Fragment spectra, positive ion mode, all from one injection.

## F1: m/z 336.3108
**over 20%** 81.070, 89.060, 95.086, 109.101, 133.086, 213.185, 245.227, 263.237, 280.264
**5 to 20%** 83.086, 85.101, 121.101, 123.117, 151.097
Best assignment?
Ion C18H42NO4+, likely [M+NH4]+ of C18H38O4; structure open. tR 10.5 min.
Peak assignments: 81.070 C6H9+; 83.086 C6H11+; 85.101 C6H13+; 95.086 C7H11+; 109.101 C8H13+; 121.101 C9H13+; 123.117 C9H15+; 151.097 C6H15O4+ (loss of C12H27N)

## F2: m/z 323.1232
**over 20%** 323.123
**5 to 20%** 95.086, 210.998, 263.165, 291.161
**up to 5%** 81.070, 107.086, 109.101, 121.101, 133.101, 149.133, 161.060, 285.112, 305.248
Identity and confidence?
By mass alone: 133.101 C10H13+, 121.101 C9H13+, 109.101 C8H13+, 107.086 C8H11+, 95.086 C7H11+, 81.070 C6H9+. tR 10.2 min.

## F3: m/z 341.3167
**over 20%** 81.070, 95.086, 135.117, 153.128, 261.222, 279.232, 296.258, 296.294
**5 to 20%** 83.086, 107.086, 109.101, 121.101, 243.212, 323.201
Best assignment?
Neutral losses: CH3NO to 296.294, C2H7N to 296.258. By mass alone: 153.128 C10H17O+, 135.117 C10H15+, 121.101 C9H13+, 109.101 C8H13+, 107.086 C8H11+, 95.086 C7H11+, 83.086 C6H11+, 81.070 C6H9+. Ranked ion formulas (unconfirmed): C20H41N2O2+ 0.22. tR 10.4 min.

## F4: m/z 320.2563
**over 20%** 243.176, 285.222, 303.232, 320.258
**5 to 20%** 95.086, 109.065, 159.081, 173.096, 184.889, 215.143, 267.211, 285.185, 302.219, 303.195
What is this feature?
Ion formula C18H35NNaO2+; adduct and structure open. This ion alone may not settle the call. tR 10.6 min.

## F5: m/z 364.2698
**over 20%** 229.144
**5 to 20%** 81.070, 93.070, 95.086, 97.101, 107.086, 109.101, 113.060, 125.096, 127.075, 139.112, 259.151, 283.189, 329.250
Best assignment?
Ion C18H38NO6+, likely [M+NH4]+ of C18H34O6; structure open. Much of the strong signal is not assigned to this ion. tR 10.4 min.

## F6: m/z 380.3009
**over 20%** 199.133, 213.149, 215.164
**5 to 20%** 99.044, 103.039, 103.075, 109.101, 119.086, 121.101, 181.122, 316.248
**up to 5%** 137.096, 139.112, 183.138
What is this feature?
Ion C19H42NO6+, likely [M+NH4]+ of C19H38O6; structure open. Much of the strong signal is not assigned to this ion. tR 10.5 min.

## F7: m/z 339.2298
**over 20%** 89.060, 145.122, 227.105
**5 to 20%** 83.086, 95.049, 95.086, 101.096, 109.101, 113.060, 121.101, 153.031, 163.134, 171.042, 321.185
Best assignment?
Best ion formula, uncertain: C16H36O5P+. Class: Organooxygen compounds. tR 10.5 min.
Peak assignments: 83.086 C6H11+; 89.060 C4H9O2+; 95.049 C6H7O+; 95.086 C7H11+; 101.096 C6H13O+; 109.101 C8H13+; 113.060 C6H9O2+; 121.101 C9H13+; 145.122 C8H17O2+ (loss of C8H19O3P); 153.031 C4H10O4P+ (loss of C12H26O); 171.042 C4H12O5P+ (loss of C12H24); 227.105 C8H20O5P+ (loss of C8H16)

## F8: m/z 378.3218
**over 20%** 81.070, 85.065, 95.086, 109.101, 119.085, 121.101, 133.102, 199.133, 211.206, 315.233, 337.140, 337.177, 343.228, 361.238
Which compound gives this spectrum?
Best ion formula, uncertain: C20H44NO5+. This scan alone may not settle the call. tR 10.4 min.
Peak assignments: 81.070 C6H9+; 85.065 C5H9O+; 95.086 C7H11+; 109.101 C8H13+; 119.085 C9H11+; 121.101 C9H13+; 133.102 C10H13+; 199.133 C11H19O3+ (loss of C9H25NO2)

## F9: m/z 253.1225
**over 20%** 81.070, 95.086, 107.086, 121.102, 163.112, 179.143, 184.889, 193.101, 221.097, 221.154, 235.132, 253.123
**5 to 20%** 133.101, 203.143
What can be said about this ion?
Ion formula C17H17O2+; adduct and structure open. This scan alone may not settle the call. tR 10.4 min.

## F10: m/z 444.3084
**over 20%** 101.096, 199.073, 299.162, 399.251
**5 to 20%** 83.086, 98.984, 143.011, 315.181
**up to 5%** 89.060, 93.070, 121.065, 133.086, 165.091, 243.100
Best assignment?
Ion C20H47NO7P+, likely [M+NH4]+ of C20H43O7P; structure open. tR 10.5 min.
Peak assignments: 83.086 C6H11+; 89.060 C4H9O2+; 98.984 H4O4P+; 101.096 C6H13O+; 121.065 C8H9O+; 143.011 C2H8O5P+; 199.073 C6H16O5P+; 299.162 C12H28O6P+ (loss of C8H19NO); 399.251 C18H40O7P+ (loss of C2H7N)
Ranked candidates for C20H43O7P [M+NH4]+: CCCCCCOCCOP(=O)(OCCOCCCC)OCCOCCCC (in silico) (0.10); none of these (0.90)

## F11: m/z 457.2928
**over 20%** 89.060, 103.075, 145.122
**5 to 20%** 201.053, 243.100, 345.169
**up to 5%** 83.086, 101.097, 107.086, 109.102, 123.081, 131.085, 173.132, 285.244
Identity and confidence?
By mass alone: 145.122 C8H17O2+, 103.075 C5H11O2+, 89.060 C4H9O2+. Ranked ion formulas (unconfirmed): C26H42NaO5+ 0.08. tR 10.6 min.

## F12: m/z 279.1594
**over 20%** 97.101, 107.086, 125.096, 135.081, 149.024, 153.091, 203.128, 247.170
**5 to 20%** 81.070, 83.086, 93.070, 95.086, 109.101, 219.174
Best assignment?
[M+H]+ of C16H22O4; a weak lead is 1-O-methyl 9-O-phenyl nonanedioate, COC(=O)CCCCCCCC(=O)Oc1ccccc1 or something close to it. tR 10.3 min.
Peak assignments: 81.070 C6H9+ (loss of C10H14O4); 83.086 C6H11+ (loss of C10H12O4); 93.070 C7H9+ (loss of C9H14O4); 95.086 C7H11+ (loss of C9H12O4); 97.101 C7H13+ (loss of C9H10O4); 107.086 C8H11+ (loss of C8H12O4); 109.101 C8H13+ (loss of C8H10O4); 125.096 C8H13O+ (loss of C8H10O3); 135.081 C9H11O+ (loss of C7H12O3); 149.024 C8H5O3+ (loss of C8H18O); 153.091 C9H13O2+ (loss of C7H10O2); 203.128 C10H19O4+ (loss of C6H4)
Ranked candidates for C16H22O4 [M+H]+: 1-O-methyl 9-O-phenyl nonanedioate, COC(=O)CCCCCCCC(=O)Oc1ccccc1 (0.30); none of these (0.70)

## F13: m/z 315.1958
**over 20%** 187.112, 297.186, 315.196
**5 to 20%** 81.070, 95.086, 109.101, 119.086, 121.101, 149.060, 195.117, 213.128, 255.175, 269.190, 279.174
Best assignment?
[M+H]+ of C20H26O3; a weak lead is CC(C)c1ccc2c(c1)C(=O)CC1C(C)(C(=O)O)CCCC21C or something close to it. Class: Prenol lipids. tR 10.2 min.
Peak assignments: 81.070 C6H9+; 95.086 C7H11+; 109.101 C8H13+; 119.086 C9H11+ (loss of C11H16O3); 121.101 C9H13+ (loss of C11H14O3); 149.060 C9H9O2+ (loss of C11H18O); 187.112 C13H15O+ (loss of C7H12O2); 195.117 C15H15+ (loss of C5H12O3); 213.128 C15H17O+ (loss of C5H10O2); 255.175 C18H23O+ (loss of C2H4O2); 269.190 C19H25O+ (loss of CH2O2); 279.174 C20H23O+ (loss of 2 H2O); 297.186 C20H25O2+ (loss of H2O); 315.196 C20H27O3+ precursor
Ranked candidates for C20H26O3 [M+H]+: CC(C)c1ccc2c(c1)C(=O)CC1C(C)(C(=O)O)CCCC21C (0.14); none of these (0.86)

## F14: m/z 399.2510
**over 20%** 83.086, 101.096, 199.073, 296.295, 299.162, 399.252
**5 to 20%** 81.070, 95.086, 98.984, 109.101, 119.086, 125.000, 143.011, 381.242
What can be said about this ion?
Likely Tri(butoxyethyl)phosphate, CCCCOCCOP(=O)(OCCOCCCC)OCCOCCCC (C18H39O7P, [M+H]+). Class: Organic phosphoric acids and derivatives. tR 10.6 min.
Peak assignments: 81.070 C6H9+; 83.086 C6H11+; 95.086 C7H11+; 98.984 H4O4P+; 101.096 C6H13O+; 109.101 C8H13+; 119.086 C9H11+; 125.000 C2H6O4P+; 143.011 C2H8O5P+; 199.073 C6H16O5P+; 299.162 C12H28O6P+ (loss of C6H12O); 399.252 C18H40O7P+ precursor
Ranked candidates for C18H39O7P [M+H]+: Tri(butoxyethyl)phosphate, CCCCOCCOP(=O)(OCCOCCCC)OCCOCCCC (0.90); none of these (0.10)

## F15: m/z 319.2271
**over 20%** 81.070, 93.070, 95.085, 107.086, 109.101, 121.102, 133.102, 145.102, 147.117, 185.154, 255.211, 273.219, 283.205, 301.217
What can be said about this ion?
Neutral losses: H2O to 301.217, 2 H2O to 283.205, CH2O2 + H2O to 255.211. By mass alone: 147.117 C11H15+, 145.102 C11H13+, 133.102 C10H13+, 121.102 C9H13+, 109.101 C8H13+, 107.086 C8H11+, 95.085 C7H11+, 93.070 C7H9+, 81.070 C6H9+. tR 10.3 min.

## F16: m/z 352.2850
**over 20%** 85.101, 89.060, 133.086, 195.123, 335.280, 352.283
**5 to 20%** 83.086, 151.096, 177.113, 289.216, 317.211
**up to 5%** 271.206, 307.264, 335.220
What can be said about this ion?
By mass alone: 133.086 C6H13O3+, 89.060 C4H9O2+, 85.101 C6H13+, 83.086 C6H11+. tR 10.3 min.

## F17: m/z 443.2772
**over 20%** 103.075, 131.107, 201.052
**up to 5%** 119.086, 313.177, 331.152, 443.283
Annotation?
Best ion formula, uncertain: C20H44O8P+. tR 10.2 min.
Peak assignments: 103.075 C5H11O2+; 131.107 C7H15O2+; 201.052 C5H14O6P+

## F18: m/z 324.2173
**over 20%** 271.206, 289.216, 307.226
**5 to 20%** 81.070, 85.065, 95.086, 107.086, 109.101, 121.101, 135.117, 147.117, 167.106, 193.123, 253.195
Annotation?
By mass alone: 147.117 C11H15+, 135.117 C10H15+, 121.101 C9H13+, 109.101 C8H13+, 107.086 C8H11+, 95.086 C7H11+, 85.065 C5H9O+, 81.070 C6H9+. tR 10.3 min.

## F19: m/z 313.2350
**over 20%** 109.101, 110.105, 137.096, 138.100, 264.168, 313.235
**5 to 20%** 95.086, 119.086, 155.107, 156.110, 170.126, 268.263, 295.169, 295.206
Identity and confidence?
Ion formula C16H34NaO4+; adduct and structure open. This ion alone may not settle the call. tR 10.5 min.

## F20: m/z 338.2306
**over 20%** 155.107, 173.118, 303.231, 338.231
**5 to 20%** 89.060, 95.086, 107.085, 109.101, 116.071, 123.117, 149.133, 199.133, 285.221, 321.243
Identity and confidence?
Ion formula C17H33NNaO4+; adduct and structure open. This ion alone may not settle the call. tR 10.4 min.
Peak assignments: 95.086 C7H11+; 107.085 C8H11+; 109.101 C8H13+; 116.071 C5H10NO2+; 123.117 C9H15+; 149.133 C11H17+ (loss of C6H16NNaO4); 155.107 C9H15O2+ (loss of C8H18NNaO2); 173.118 C9H17O3+ (loss of C8H16NNaO); 199.133 C11H19O3+ (loss of C6H14NNaO); 338.231 C17H33NNaO4+ precursor

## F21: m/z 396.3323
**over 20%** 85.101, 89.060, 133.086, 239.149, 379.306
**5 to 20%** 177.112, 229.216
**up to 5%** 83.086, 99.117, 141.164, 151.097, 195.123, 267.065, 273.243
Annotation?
[M+NH4]+ of C20H42O6; a weak lead is 2-[2-[2-[2-(2-decoxyethoxy)ethoxy]ethoxy]ethoxy]ethanol, CCCCCCCCCCOCCOCCOCCOCCOCCO or something close to it. Class: Organooxygen compounds. tR 10.4 min.
Peak assignments: 85.101 C6H13+; 89.060 C4H9O2+; 133.086 C6H13O3+; 151.097 C6H15O4+; 177.112 C8H17O4+; 195.123 C8H19O5+; 239.149 C10H23O6+ (loss of C10H23N); 379.306 C20H43O6+ (loss of NH3)
Ranked candidates for C20H42O6 [M+NH4]+: 2-[2-[2-[2-(2-decoxyethoxy)ethoxy]ethoxy]ethoxy]ethanol, CCCCCCCCCCOCCOCCOCCOCCOCCO (0.51); CCCCC(C)CCCCOCCOCCOCCOCCOCCO (0.06); CCCCCCC(C)CCOCCOCCOCCOCCOCCO (0.05); CC(C)CCCCCCCOCCOCCOCCOCCOCCO (0.04); CCCCCC(C)CCCOCCOCCOCCOCCOCCO (0.04); none of these (0.30)

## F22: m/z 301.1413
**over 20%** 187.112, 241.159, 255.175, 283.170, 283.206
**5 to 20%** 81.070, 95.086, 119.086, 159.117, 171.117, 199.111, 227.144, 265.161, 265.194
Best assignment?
Ion C16H22NaO4+, likely [M+Na]+ of C16H22O4; structure open. tR 10.3 min.
Peak assignments: 81.070 C6H9+; 95.086 C7H11+; 119.086 C9H11+ (loss of C7H11NaO4); 159.117 C12H15+ (loss of C4H7NaO4); 171.117 C13H15+ (loss of C3H7NaO4); 187.112 C13H15O+ (loss of C3H7NaO3); 199.111 C14H15O+ (loss of C2H7NaO3); 227.144 C16H19O+ (loss of H3NaO3)

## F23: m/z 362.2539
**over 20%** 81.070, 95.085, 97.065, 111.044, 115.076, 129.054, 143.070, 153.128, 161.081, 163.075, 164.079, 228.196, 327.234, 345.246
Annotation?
Ion formula C18H36NO6+; adduct and structure open. Class: Fatty Acyls. This scan alone may not settle the call. tR 10.5 min.
Peak assignments: 81.070 C6H9+; 95.085 C7H11+; 97.065 C6H9O+; 111.044 C6H7O2+; 115.076 C6H11O2+; 129.054 C6H9O3+; 143.070 C7H11O3+; 153.128 C10H17O+; 161.081 C7H13O4+; 163.075 C10H11O2+ (loss of C8H25NO4); 228.196 C13H26NO2+ (loss of C5H10O4)

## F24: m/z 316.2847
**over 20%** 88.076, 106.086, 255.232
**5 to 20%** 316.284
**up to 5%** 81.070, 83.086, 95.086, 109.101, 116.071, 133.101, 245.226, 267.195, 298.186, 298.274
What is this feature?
[M+H]+ of C18H37NO3; a weak lead is N,N-bis(2-hydroxyethyl)tetradecanamide, CCCCCCCCCCCCCC(=O)N(CCO)CCO or something close to it. Class: Fatty Acyls. tR 10.5 min.
Peak assignments: 88.076 C4H10NO+; 95.086 C7H11+; 106.086 C4H12NO2+; 116.071 C5H10NO2+; 255.232 C16H31O2+ (loss of C2H7NO); 316.284 C18H38NO3+ precursor
Ranked candidates for C18H37NO3 [M+H]+: N,N-bis(2-hydroxyethyl)tetradecanamide, CCCCCCCCCCCCCC(=O)N(CCO)CCO (0.54); none of these (0.46)

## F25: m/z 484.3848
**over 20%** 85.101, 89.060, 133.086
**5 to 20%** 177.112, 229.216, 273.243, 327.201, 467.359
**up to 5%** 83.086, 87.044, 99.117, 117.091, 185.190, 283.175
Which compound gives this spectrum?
[M+NH4]+ of C24H50O8; a weak lead is CCCCCCCCCCOCCOCCOCCOCCOCCOCCOCCO or something close to it. Class: Organooxygen compounds. tR 10.4 min.
Peak assignments: 85.101 C6H13+; 89.060 C4H9O2+; 117.091 C6H13O2+; 133.086 C6H13O3+; 177.112 C8H17O4+; 229.216 C14H29O2+; 327.201 C14H31O8+ (loss of C10H23N); 467.359 C24H51O8+ (loss of NH3)
Ranked candidates for C24H50O8 [M+NH4]+: CCCCCCCCCCOCCOCCOCCOCCOCCOCCOCCO (0.66); none of these (0.34)

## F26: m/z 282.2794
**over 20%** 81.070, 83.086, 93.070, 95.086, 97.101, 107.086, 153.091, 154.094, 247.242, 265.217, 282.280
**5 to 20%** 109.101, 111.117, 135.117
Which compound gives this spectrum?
Ion formula C18H36NO+; adduct and structure open. This scan alone may not settle the call. tR 10.5 min.

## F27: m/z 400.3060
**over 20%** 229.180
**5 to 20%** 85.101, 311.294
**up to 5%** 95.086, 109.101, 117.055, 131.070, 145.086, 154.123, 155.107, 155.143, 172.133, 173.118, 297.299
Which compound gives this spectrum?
Best ion formula, uncertain: C22H42NO5+. tR 10.5 min.
Peak assignments: 85.101 C6H13+; 229.180 C13H25O3+ (loss of C9H17NO2); 311.294 C20H39O2+ (loss of C2H3NO3)

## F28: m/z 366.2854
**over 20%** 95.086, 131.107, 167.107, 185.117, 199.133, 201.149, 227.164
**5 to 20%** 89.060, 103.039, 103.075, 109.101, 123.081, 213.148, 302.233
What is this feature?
Best ion formula, uncertain: C18H40NO6+. This ion alone may not settle the call. tR 10.3 min.
Peak assignments: 89.060 C4H9O2+; 95.086 C7H11+; 103.039 C4H7O3+; 103.075 C5H11O2+; 109.101 C8H13+; 123.081 C8H11O+; 131.107 C7H15O2+; 167.107 C10H15O2+ (loss of C8H25NO4); 185.117 C10H17O3+ (loss of C8H23NO3); 199.133 C11H19O3+ (loss of C7H21NO3); 201.149 C11H21O3+ (loss of C7H19NO3); 302.233 C16H32NO4+ (loss of C2H8O2)

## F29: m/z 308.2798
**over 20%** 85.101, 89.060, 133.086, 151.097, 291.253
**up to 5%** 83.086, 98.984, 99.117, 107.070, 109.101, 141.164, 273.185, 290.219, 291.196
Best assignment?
[M+NH4]+ of C16H34O4; a weak lead is 2-[2-(2-decoxyethoxy)ethoxy]ethanol, CCCCCCCCCCOCCOCCOCCO or something close to it. Class: Organooxygen compounds. tR 10.2 min.
Peak assignments: 85.101 C6H13+; 107.070 C4H11O3+; 151.097 C6H15O4+ (loss of C10H23N); 291.253 C16H35O4+ (loss of NH3)
Ranked candidates for C16H34O4 [M+NH4]+: 2-[2-(2-decoxyethoxy)ethoxy]ethanol, CCCCCCCCCCOCCOCCOCCO (0.56); 2-[2-[2-(8-methylnonoxy)ethoxy]ethoxy]ethanol, CC(C)CCCCCCCOCCOCCOCCO (0.11); none of these (0.33)

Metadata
Source given for the study: environmental samples
MS platform: Q Exactive
Setting: coral reef
Material: reef water dissolved organic matter
Data set: Moorea2021 Diel PearlJam Recharge
